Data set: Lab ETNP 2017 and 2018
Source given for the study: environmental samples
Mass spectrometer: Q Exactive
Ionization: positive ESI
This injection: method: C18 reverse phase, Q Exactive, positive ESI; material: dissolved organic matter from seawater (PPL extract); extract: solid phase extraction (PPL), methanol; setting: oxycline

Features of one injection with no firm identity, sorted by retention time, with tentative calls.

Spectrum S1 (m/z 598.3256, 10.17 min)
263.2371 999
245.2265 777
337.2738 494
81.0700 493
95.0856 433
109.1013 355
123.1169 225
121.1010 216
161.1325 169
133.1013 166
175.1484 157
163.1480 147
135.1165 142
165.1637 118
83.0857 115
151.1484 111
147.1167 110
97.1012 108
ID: Tentatively the lipid SQMG 18:2 (C27H48O11S, [M+NH4]+).
Peak formulas, by exact mass: 337.2738 C21H37O3+; 263.2371 C18H31O+; 245.2265 C18H29+; 175.1484 C13H19+; 165.1637 C12H21+; 163.1480 C12H19+; 161.1325 C12H17+; 151.1484 C11H19+; 147.1167 C11H15+; 135.1165 C10H15+; 133.1013 C10H13+; 123.1169 C9H15+; 121.1010 C9H13+; 109.1013 C8H13+; 97.1012 C7H13+; 95.0856 C7H11+; 83.0857 C6H11+; 81.0700 C6H9+

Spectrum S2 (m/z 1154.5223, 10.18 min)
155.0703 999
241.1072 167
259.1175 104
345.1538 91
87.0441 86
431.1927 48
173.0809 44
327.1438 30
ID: Ion C52H84NO27+, likely [M+NH4]+ of C52H80O27; structure open.
Candidates for C52H80O27 [M+NH4]+, with the chance of each: CC(O)CC(=O)OC(C)CC(=O)OC(C)CC(=O)OC(C)CC(=O)OC(C)CC(=O)OC(C)CC(=O)OC(C)CC(=O)OC(C)CC(=O)OC(C)CC(=O)OC(C)CC(=O)OC(C)CC(=O)OC(C)CC(=O)OC(C)CC(=O)O (in silico) (0.19); something else (0.81)
Peak formulas, by exact mass: 431.1927 C20H31O10+; 345.1538 C16H25O8+; 259.1175 C12H19O6+; 241.1072 C12H17O5+; 173.0809 C8H13O4+; 155.0703 C8H11O3+; 87.0441 C4H7O2+

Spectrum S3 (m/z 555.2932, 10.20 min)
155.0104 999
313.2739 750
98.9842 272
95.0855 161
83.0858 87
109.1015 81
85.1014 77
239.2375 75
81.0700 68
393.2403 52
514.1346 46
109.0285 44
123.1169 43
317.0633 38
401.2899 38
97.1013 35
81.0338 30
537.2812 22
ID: Probably LPI 16:0, C25H49O12P, as [M+H-H2O]+.
Peak formulas, by exact mass: 393.2403 C19H38O6P+ (C6H10O5 lost); 313.2739 C19H37O3+; 239.2375 C16H31O+; 155.0104 C3H8O5P+; 123.1169 C9H15+; 109.1015 C8H13+; 109.0285 C6H5O2+; 98.9842 H4O4P+; 95.0855 C7H11+; 85.1014 C6H13+; 83.0858 C6H11+; 81.0700 C6H9+

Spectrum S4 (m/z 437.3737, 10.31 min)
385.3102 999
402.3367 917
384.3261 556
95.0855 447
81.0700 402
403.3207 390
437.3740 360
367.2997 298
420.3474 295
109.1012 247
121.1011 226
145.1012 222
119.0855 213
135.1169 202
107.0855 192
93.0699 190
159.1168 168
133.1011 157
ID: Best ion formula, uncertain: C26H49N2O3+. This scan alone may not settle the call.
Peak formulas, by exact mass: 437.3740 precursor; 420.3474 C26H46NO3+ (NH3 lost); 402.3367 C26H44NO2+ (H2O + NH3 lost); 384.3261 C26H42NO+ (2 H2O + NH3 lost); 159.1168 C12H15+; 145.1012 C11H13+; 135.1169 C10H15+; 133.1011 C10H13+; 121.1011 C9H13+; 119.0855 C9H11+; 109.1012 C8H13+; 107.0855 C8H11+; 95.0855 C7H11+; 93.0699 C7H9+; 81.0700 C6H9+

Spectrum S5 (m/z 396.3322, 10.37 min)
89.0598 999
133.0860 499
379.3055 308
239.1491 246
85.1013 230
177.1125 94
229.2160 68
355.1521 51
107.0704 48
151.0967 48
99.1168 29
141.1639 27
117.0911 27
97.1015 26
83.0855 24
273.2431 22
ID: Tentatively 2-[2-[2-[2-(2-decoxyethoxy)ethoxy]ethoxy]ethoxy]ethanol, CCCCCCCCCCOCCOCCOCCOCCOCCO or a related isomer (C20H42O6, [M+NH4]+).
Candidates for C20H42O6 [M+NH4]+, with the chance of each: 2-[2-[2-[2-(2-decoxyethoxy)ethoxy]ethoxy]ethoxy]ethanol, CCCCCCCCCCOCCOCCOCCOCCOCCO (0.51); CCCCC(C)CCCCOCCOCCOCCOCCOCCO (0.06); CCCCCCC(C)CCOCCOCCOCCOCCOCCO (0.05); CC(C)CCCCCCCOCCOCCOCCOCCOCCO (0.04); CCCCCC(C)CCCOCCOCCOCCOCCOCCO (0.04); something else (0.30)
Peak formulas, by exact mass: 379.3055 C20H43O6+ (NH3 lost); 239.1491 C10H23O6+ (C10H23N lost); 177.1125 C8H17O4+; 151.0967 C6H15O4+; 133.0860 C6H13O3+; 107.0704 C4H11O3+; 89.0598 C4H9O2+; 85.1013 C6H13+

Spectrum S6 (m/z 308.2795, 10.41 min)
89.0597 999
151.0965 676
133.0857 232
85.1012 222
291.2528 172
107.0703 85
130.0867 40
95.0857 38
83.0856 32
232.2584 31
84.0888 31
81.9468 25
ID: Tentatively 2-[2-(2-decoxyethoxy)ethoxy]ethanol, CCCCCCCCCCOCCOCCOCCO or a related isomer (C16H34O4, [M+NH4]+).
Candidates for C16H34O4 [M+NH4]+, with the chance of each: 2-[2-(2-decoxyethoxy)ethoxy]ethanol, CCCCCCCCCCOCCOCCOCCO (0.56); 2-[2-[2-(8-methylnonoxy)ethoxy]ethoxy]ethanol, CC(C)CCCCCCCOCCOCCOCCO (0.11); something else (0.33)
Peak formulas, by exact mass: 291.2528 C16H35O4+ (NH3 lost); 151.0965 C6H15O4+ (C10H23N lost); 107.0703 C4H11O3+; 85.1012 C6H13+

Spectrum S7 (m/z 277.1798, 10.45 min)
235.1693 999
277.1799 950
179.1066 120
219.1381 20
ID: Ion C17H25O3+, likely [M+H]+ of C17H24O3; structure open.
Candidates for C17H24O3 [M+H]+, with the chance of each: (3,6-ditert-butyl-2-formylphenyl) acetate, CC(=O)Oc1c(C(C)(C)C)ccc(C(C)(C)C)c1C=O (0.09); (2,6-ditert-butyl-4-formylphenyl) acetate, CC(=O)Oc1c(C(C)(C)C)cc(C=O)cc1C(C)(C)C (0.04); CC(=O)OC=C1C=C(C(C)(C)C)C(=O)C(C(C)(C)C)=C1 (0.03); something else (0.84)
Peak formulas, by exact mass: 277.1799 precursor; 235.1693 C15H23O2+ (C2H2O lost); 179.1066 C11H15O2+ (C6H10O lost)

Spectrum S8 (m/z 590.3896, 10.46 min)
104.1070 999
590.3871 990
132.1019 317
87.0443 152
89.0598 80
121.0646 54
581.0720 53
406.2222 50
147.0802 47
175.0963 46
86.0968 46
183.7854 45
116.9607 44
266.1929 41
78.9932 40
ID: Low-mass fragments fit 132.1019 C6H14NO2+, 121.0646 C8H9O+, 104.1070 C5H14NO+, 89.0598 C4H9O2+, 87.0443 C4H7O2+. Commonly read as 104.1070 (choline), though other structures fit.

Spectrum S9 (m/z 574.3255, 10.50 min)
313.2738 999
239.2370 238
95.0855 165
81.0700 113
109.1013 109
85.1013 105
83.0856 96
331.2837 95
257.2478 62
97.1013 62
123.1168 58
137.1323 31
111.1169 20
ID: Tentatively the lipid SQMG 16:0 (C25H48O11S, [M+NH4]+).
Peak formulas, by exact mass: 331.2837 C19H39O4+; 313.2738 C19H37O3+; 257.2478 C16H33O2+; 239.2370 C16H31O+; 123.1168 C9H15+; 109.1013 C8H13+; 97.1013 C7H13+; 95.0855 C7H11+; 85.1013 C6H13+; 83.0856 C6H11+; 81.0700 C6H9+

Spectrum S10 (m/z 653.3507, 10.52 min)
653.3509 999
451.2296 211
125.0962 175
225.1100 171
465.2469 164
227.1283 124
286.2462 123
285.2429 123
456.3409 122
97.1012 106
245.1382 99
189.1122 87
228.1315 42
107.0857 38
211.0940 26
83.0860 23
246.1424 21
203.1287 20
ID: Ion C32H54NaO12+, likely [M+Na]+ of C32H54O12; structure open. This scan alone may not settle the call.
Peak formulas, by exact mass: 653.3509 precursor; 451.2296 C22H36NaO8+; 285.2429 C17H33O3+; 245.1382 C12H21O5+; 227.1283 C12H19O4+; 225.1100 C10H18NaO4+; 211.0940 C9H16NaO4+; 203.1287 C10H19O4+; 189.1122 C9H17O4+; 125.0962 C8H13O+; 107.0857 C8H11+; 97.1012 C7H13+; 83.0860 C6H11+

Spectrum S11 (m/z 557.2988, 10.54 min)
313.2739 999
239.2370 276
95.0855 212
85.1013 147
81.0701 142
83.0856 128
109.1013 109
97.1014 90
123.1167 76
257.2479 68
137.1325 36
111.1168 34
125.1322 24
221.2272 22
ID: Tentatively the lipid SQMG 16:0 (C25H48O11S, [M+H]+).
Peak formulas, by exact mass: 313.2739 C19H37O3+; 257.2479 C16H33O2+; 239.2370 C16H31O+; 123.1167 C9H15+; 109.1013 C8H13+; 97.1014 C7H13+; 95.0855 C7H11+; 85.1013 C6H13+; 83.0856 C6H11+; 81.0701 C6H9+

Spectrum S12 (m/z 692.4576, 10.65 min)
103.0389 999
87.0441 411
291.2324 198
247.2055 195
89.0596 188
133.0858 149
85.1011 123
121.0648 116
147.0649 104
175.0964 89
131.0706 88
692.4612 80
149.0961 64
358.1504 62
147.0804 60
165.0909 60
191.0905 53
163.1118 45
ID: Tentatively CCCCCCCCCc1ccc(OCCOCCOCCOCCOCCOCCOCCOCCOCCOCC(=O)O)cc1 or a related isomer (C35H62O12, [M+NH4]+).
Candidates for C35H62O12 [M+NH4]+, with the chance of each: CCCCCCCCCc1ccc(OCCOCCOCCOCCOCCOCCOCCOCCOCCOCC(=O)O)cc1 (0.27); CCC(C)CCC(CC)c1ccc(OCCOCCOCCOCCOCCOCCOCCOCCOCCOCC(=O)O)cc1 (0.03); something else (0.70)
Peak formulas, by exact mass: 692.4612 precursor; 358.1504 C16H24NO8+; 291.2324 C19H31O2+; 247.2055 C17H27O+; 191.0905 C8H15O5+; 175.0964 C8H15O4+; 165.0909 C10H13O2+; 163.1118 C11H15O+; 149.0961 C10H13O+; 147.0804 C10H11O+; 147.0649 C6H11O4+; 133.0858 C6H13O3+; 131.0706 C6H11O3+; 121.0648 C8H9O+; 103.0389 C4H7O3+; 89.0596 C4H9O2+; 87.0441 C4H7O2+; 85.1011 C6H13+

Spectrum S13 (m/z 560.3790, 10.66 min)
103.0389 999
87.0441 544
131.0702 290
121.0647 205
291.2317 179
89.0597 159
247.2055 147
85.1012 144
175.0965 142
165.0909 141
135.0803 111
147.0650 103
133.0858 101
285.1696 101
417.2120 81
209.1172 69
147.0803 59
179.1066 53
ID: Tentatively CCCCCCCCCc1ccc(OCCOCCOCCOCCOCCOCCOCC(=O)O)cc1 or a related isomer (C29H50O9, [M+NH4]+).
Candidates for C29H50O9 [M+NH4]+, with the chance of each: CCCCCCCCCc1ccc(OCCOCCOCCOCCOCCOCCOCC(=O)O)cc1 (0.36); CCC(C)CCC(CC)c1ccc(OCCOCCOCCOCCOCCOCCOCC(=O)O)cc1 (0.08); something else (0.56)
Peak formulas, by exact mass: 417.2120 C20H33O9+ (C9H21N lost); 291.2317 C19H31O2+; 285.1696 C15H25O5+; 247.2055 C17H27O+; 209.1172 C12H17O3+; 179.1066 C11H15O2+; 175.0965 C8H15O4+; 165.0909 C10H13O2+; 147.0803 C10H11O+; 147.0650 C6H11O4+; 135.0803 C9H11O+; 133.0858 C6H13O3+; 131.0702 C6H11O3+; 121.0647 C8H9O+; 103.0389 C4H7O3+; 89.0597 C4H9O2+; 87.0441 C4H7O2+; 85.1012 C6H13+

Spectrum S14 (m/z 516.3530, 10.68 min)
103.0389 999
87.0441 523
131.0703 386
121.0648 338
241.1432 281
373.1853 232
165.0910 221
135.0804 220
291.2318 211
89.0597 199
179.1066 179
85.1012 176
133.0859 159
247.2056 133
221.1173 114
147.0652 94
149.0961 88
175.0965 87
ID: Tentatively CCCCCCCCCc1ccc(OCCOCCOCCOCCOCCOCC(=O)O)cc1 or a related isomer (C27H46O8, [M+NH4]+).
Candidates for C27H46O8 [M+NH4]+, with the chance of each: CCCCCCCCCc1ccc(OCCOCCOCCOCCOCCOCC(=O)O)cc1 (0.42); CCC(C)CCC(CC)c1ccc(OCCOCCOCCOCCOCCOCC(=O)O)cc1 (0.08); something else (0.50)
Peak formulas, by exact mass: 373.1853 C18H29O8+ (C9H21N lost); 291.2318 C19H31O2+; 247.2056 C17H27O+; 241.1432 C13H21O4+; 221.1173 C13H17O3+; 179.1066 C11H15O2+; 175.0965 C8H15O4+; 165.0910 C10H13O2+; 149.0961 C10H13O+; 147.0652 C6H11O4+; 135.0804 C9H11O+; 131.0703 C6H11O3+; 121.0648 C8H9O+; 103.0389 C4H7O3+; 87.0441 C4H7O2+; 85.1012 C6H13+

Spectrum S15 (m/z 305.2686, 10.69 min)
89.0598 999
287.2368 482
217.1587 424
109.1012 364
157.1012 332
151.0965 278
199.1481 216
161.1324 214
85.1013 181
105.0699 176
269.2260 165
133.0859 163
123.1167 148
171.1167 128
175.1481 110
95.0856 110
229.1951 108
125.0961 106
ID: Tentatively 2-[2-(2-undecoxyethoxy)ethoxy]ethanol, CCCCCCCCCCCOCCOCCOCCO or a related isomer (C17H36O4, [M+H]+).
Candidates for C17H36O4 [M+H]+, with the chance of each: 2-[2-(2-undecoxyethoxy)ethoxy]ethanol, CCCCCCCCCCCOCCOCCOCCO (0.57); 2-[2-[2-(8-methyldecoxy)ethoxy]ethoxy]ethanol, CCC(C)CCCCCCCOCCOCCOCCO (0.04); something else (0.39)
Peak formulas, by exact mass: 161.1324 C12H17+ (C5H20O4 lost); 151.0965 C6H15O4+ (C11H22 lost); 125.0961 C8H13O+ (C9H24O3 lost); 123.1167 C9H15+ (C8H22O4 lost); 109.1012 C8H13+ (C9H24O4 lost); 105.0699 C8H9+; 95.0856 C7H11+; 85.1013 C6H13+

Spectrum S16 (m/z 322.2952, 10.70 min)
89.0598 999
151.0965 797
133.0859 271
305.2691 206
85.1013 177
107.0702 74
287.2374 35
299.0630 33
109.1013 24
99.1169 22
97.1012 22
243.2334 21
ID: Tentatively 2-[2-(2-undecoxyethoxy)ethoxy]ethanol, CCCCCCCCCCCOCCOCCOCCO or a related isomer (C17H36O4, [M+NH4]+). Class: Organooxygen compounds.
Candidates for C17H36O4 [M+NH4]+, with the chance of each: 2-[2-(2-undecoxyethoxy)ethoxy]ethanol, CCCCCCCCCCCOCCOCCOCCO (0.69); 2-[2-[2-(9-methyldecoxy)ethoxy]ethoxy]ethanol, CC(C)CCCCCCCCOCCOCCOCCO (0.07); something else (0.24)
Peak formulas, by exact mass: 305.2691 C17H37O4+ (NH3 lost); 151.0965 C6H15O4+ (C11H25N lost); 107.0702 C4H11O3+; 85.1013 C6H13+

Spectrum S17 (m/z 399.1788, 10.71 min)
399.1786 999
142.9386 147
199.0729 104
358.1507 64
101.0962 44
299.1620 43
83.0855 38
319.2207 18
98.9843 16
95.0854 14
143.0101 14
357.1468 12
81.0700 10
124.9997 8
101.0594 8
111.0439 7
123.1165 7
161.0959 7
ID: Best ion formula, uncertain: C21H28NaO6+. This scan alone may not settle the call.
Peak formulas, by exact mass: 399.1786 precursor; 299.1620 C17H24NaO3+ (C4H4O3 lost); 199.0729 C11H12NaO2+; 161.0959 C11H13O+; 143.0101 C7H4NaO2+; 123.1165 C9H15+; 111.0439 C6H7O2+; 101.0962 C6H13O+; 101.0594 C5H9O2+; 95.0854 C7H11+; 83.0855 C6H11+; 81.0700 C6H9+

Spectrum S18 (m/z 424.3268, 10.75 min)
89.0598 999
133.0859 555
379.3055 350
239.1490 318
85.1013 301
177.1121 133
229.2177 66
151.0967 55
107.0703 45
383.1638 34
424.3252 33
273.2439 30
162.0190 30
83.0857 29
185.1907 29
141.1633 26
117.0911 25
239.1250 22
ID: Best ion formula, uncertain: C21H46NO7+.
Candidates for C21H42O7 [M+NH4]+, with the chance of each: CCCCCCCCCCOCCOCCOCCOCCOCCOC=O (in silico) (0.13); something else (0.87)
Peak formulas, by exact mass: 424.3252 precursor; 379.3055 C20H43O6+ (CH3NO lost); 239.1490 C10H23O6+ (C11H23NO lost); 177.1121 C8H17O4+; 151.0967 C6H15O4+; 133.0859 C6H13O3+; 107.0703 C4H11O3+; 89.0598 C4H9O2+; 85.1013 C6H13+

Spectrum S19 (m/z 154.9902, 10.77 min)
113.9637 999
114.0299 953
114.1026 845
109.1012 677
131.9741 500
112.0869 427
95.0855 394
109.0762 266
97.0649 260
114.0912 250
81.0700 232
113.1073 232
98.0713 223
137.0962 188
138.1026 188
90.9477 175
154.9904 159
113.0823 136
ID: No confident match or formula.

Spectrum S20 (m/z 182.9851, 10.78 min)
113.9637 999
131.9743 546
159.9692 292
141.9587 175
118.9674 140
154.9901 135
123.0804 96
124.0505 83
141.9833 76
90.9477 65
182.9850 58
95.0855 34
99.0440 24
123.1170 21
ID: Reads as inorganic or metal-containing ion. This scan alone may not settle the call.

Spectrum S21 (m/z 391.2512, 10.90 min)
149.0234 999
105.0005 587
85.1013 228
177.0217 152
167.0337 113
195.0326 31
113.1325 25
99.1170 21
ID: Ion C20H39O5S+, likely [M+H]+ of C20H38O5S; structure open.

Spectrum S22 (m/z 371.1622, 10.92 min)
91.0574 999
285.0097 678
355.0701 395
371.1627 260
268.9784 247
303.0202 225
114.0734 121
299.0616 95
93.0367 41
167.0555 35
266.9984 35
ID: Reads as siloxane background ion.

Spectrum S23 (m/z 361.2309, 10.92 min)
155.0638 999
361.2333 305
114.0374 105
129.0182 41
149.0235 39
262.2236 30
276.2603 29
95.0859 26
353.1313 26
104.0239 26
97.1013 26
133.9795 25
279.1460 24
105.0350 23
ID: Candidate ion formulas, none certain: C21H33N2OS+ (52% of fragment height).

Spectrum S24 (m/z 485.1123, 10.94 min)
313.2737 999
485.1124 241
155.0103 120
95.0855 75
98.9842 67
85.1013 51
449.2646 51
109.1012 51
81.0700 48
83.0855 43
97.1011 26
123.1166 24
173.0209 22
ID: Composition C23H21F3N2NaO3S+; not identified further. Another ion of the same compound would help confirm this. Some main peaks are unassigned, so the spectrum may be mixed.

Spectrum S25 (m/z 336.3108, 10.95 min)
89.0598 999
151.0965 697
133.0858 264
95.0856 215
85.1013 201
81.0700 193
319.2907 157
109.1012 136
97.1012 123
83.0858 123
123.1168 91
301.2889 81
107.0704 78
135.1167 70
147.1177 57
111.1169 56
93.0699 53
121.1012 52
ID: Likely Triethylene Glycol Monododecyl Ether, CCCCCCCCCCCCOCCOCCOCCO or a close isomer (C18H38O4, [M+NH4]+). Class: Organooxygen compounds.
Candidates for C18H38O4 [M+NH4]+, with the chance of each: Triethylene Glycol Monododecyl Ether, CCCCCCCCCCCCOCCOCCOCCO (0.78); 2-[2-[2-(3-methylundecoxy)ethoxy]ethoxy]ethanol, CCCCCCCCC(C)CCOCCOCCOCCO (0.03); something else (0.19)
Peak formulas, by exact mass: 151.0965 C6H15O4+ (C12H27N lost); 147.1177 C11H15+ (C7H27NO4 lost); 135.1167 C10H15+; 123.1168 C9H15+; 121.1012 C9H13+; 111.1169 C8H15+; 109.1012 C8H13+; 107.0704 C4H11O3+; 97.1012 C7H13+; 95.0856 C7H11+; 93.0699 C7H9+; 85.1013 C6H13+; 83.0858 C6H11+; 81.0700 C6H9+
